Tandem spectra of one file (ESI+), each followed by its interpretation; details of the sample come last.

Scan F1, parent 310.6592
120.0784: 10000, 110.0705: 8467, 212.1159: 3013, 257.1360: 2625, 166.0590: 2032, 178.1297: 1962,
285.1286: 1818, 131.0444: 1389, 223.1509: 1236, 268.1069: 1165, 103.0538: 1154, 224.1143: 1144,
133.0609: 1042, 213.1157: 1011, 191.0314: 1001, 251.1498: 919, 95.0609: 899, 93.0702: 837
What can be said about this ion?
Fragments with one fitting formula: 103.0538 C8H7+, 95.0609 C5H7N2+, 93.0702 C7H9+. Retention 5.5 min.

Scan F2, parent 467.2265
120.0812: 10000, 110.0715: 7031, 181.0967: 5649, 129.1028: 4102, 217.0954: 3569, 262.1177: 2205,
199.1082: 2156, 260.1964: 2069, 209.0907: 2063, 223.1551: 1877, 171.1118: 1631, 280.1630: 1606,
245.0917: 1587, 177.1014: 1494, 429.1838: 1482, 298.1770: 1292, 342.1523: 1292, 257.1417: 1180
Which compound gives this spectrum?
Not annotated. Retention 5.5 min.

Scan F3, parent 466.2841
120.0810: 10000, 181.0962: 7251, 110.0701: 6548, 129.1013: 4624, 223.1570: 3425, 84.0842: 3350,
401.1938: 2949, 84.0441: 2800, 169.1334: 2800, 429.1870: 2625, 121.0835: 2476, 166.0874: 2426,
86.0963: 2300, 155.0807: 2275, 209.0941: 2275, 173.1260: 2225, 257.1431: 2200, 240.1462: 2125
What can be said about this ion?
Fragments with one fitting formula: 86.0963 C5H12N+, 84.0441 C4H6NO+. Often a marker: 86.0963 (leucine or isoleucine immonium), 84.0441 (glutamate or glutamine fragment); isomers are possible. Retention 5.6 min.

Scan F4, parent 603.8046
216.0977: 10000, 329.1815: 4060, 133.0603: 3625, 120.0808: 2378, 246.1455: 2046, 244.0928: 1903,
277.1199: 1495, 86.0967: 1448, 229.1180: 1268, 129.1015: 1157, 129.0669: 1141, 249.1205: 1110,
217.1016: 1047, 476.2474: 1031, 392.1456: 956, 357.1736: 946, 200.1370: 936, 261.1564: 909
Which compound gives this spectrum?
Fragments with one fitting formula: 86.0967 C5H12N+. Retention 5.6 min.

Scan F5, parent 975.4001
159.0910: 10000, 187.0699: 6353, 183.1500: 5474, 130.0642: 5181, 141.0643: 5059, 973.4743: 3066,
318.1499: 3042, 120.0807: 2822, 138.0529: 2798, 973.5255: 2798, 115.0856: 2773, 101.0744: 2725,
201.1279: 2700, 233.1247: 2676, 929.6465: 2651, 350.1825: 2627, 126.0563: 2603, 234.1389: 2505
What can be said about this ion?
Fragments with one fitting formula: 159.0910 C10H11N2+, 115.0856 C5H11N2O+. Often a marker: 159.0910 (tryptophan immonium); isomers are possible. Retention 5.6 min.

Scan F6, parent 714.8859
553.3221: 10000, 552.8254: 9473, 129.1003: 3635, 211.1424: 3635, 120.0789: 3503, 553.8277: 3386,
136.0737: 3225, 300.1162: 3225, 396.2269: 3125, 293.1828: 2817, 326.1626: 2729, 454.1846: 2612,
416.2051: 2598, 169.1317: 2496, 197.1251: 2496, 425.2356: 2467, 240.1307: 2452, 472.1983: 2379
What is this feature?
Unassigned. Retention 5.6 min.

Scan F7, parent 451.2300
159.0899: 10000, 241.1323: 5708 C15H17N2O+, 414.3319: 5444, 258.1565: 5024, 170.0567: 4497 C6H8N3O3+, 186.1263: 4375 C13H16N+,
130.0638: 4243, 187.0855: 3765 C11H11N2O+, 132.0802: 3469 C9H10N+, 144.0804: 2849 C10H10N+, 120.0805: 2390, 213.1363: 2218,
415.3352: 2146, 171.0653: 1608, 187.1300: 1475, 143.1142: 1425, 196.1104: 1425 C11H16O3+•, 269.1269: 1302 C16H17N2O2+
Which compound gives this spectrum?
Tentatively CC(C)C(NC(=O)C(N)Cc1c[nH]c2ccccc12)C(=O)NC(Cc1ccccc1)C(=O)O or a related isomer (C25H30N4O4, [M+H]+). Likely class: Polypeptides. Confidence 0.65. Retention 5.7 min.
Structure candidates for C25H30N4O4 [M+H]+, most likely first: CC(C)C(NC(=O)C(N)Cc1c[nH]c2ccccc12)C(=O)NC(Cc1ccccc1)C(=O)O 0.65 | none of these 0.35

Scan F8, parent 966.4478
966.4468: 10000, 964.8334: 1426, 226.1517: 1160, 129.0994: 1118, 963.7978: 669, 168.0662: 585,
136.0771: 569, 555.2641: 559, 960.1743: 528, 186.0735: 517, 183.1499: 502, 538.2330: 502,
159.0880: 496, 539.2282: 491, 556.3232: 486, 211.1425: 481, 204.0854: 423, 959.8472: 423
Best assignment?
Fragments with one fitting formula: 168.0662 C8H10NO3+. Retention 5.7 min.

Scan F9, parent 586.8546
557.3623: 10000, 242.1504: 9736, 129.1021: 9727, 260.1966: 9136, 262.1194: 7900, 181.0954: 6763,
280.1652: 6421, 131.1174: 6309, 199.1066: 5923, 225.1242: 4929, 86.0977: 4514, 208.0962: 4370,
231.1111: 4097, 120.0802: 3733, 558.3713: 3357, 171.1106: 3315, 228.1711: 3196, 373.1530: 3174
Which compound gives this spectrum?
No confident match or formula. Retention 5.7 min.

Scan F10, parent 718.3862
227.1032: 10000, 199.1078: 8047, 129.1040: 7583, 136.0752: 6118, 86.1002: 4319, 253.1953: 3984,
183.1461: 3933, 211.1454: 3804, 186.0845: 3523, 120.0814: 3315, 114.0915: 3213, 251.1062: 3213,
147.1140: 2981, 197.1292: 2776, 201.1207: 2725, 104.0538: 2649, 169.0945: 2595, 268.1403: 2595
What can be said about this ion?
Unknown. Retention 5.8 min.

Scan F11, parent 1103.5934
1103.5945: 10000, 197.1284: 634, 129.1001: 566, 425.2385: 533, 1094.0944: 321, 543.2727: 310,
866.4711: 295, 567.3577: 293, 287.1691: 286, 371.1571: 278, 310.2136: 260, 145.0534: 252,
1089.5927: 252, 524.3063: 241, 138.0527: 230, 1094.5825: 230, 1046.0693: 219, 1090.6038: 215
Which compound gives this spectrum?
Not annotated. Retention 6.0 min.

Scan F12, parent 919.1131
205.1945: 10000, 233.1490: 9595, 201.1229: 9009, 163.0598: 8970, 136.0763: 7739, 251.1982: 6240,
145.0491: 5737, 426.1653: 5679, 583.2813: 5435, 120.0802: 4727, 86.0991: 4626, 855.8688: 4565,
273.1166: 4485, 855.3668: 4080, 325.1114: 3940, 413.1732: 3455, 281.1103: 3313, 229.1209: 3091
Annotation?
Fragments with one fitting formula: 136.0763 C8H10NO+. Often a marker: 136.0763 (tyrosine immonium); isomers are possible. Retention 6.1 min.

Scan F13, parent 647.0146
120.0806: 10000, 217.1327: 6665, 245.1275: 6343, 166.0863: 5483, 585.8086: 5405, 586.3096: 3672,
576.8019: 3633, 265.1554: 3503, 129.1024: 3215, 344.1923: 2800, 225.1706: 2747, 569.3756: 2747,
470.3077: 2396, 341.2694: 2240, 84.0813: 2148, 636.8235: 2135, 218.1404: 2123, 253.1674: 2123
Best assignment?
Fragments with one fitting formula: 84.0813 C5H10N+. Often a marker: 84.0813 (lysine or pipecolate immonium); isomers are possible. Retention 6.1 min.

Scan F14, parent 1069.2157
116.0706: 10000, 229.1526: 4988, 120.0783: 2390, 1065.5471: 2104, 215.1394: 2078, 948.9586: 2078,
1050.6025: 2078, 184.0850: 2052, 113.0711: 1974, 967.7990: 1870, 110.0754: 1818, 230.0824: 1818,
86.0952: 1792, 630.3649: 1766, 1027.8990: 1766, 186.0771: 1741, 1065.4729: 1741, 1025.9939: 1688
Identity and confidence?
Fragments with one fitting formula: 116.0706 C5H10NO2+, 113.0711 C5H9N2O+, 86.0952 C5H12N+. Often a marker: 86.0952 (leucine or isoleucine immonium); isomers are possible. Retention 6.5 min.

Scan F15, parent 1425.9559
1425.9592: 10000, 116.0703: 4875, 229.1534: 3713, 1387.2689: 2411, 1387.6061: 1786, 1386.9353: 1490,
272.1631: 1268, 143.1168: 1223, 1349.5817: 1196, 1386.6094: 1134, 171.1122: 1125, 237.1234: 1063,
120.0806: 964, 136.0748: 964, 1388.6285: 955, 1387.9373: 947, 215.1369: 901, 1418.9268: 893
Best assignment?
Fragments with one fitting formula: 116.0703 C5H10NO2+. Retention 6.6 min.

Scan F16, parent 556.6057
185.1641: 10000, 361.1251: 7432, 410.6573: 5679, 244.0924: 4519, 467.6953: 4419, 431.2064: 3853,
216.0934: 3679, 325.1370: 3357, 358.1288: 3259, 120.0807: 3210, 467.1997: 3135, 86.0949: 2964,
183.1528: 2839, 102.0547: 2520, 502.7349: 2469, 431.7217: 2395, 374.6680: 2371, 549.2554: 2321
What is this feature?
Fragments with one fitting formula: 102.0547 C4H8NO2+. Retention 6.7 min.

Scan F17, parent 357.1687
119.0496: 10000 C8H7O+, 339.2282: 1543, 89.0379: 1157 C7H5+, 120.0545: 1157, 121.0670: 1034, 91.0542: 957 C7H7+,
289.0862: 911, 178.9842: 725, 105.0713: 710, 198.9661: 695, 107.0884: 679, 132.9784: 679,
179.0161: 679, 152.9975: 663, 243.8835: 663, 338.0565: 663, 109.0293: 617 C6H5O2+, 123.1097: 617
Which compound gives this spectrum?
Tentative composition C21H25O5+. Confidence 0.55. Retention 8.3 min.

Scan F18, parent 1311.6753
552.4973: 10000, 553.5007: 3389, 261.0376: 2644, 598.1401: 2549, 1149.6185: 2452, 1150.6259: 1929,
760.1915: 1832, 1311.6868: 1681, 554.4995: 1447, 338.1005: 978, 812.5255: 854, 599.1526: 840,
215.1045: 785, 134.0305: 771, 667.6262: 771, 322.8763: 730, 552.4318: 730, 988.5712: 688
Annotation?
Losses from the precursor: C6H10O5 to 1149.6185. Retention 10.1 min.

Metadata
Organism or sample type: Solanum tuberosum
Instrument: maXis Impact
Sample metadata: material: potato tuber; strain: Russet Burbank; treatment: Baked; method: C18 reversed-phase, positive polarity, maXis Impact; flesh color: White
Study: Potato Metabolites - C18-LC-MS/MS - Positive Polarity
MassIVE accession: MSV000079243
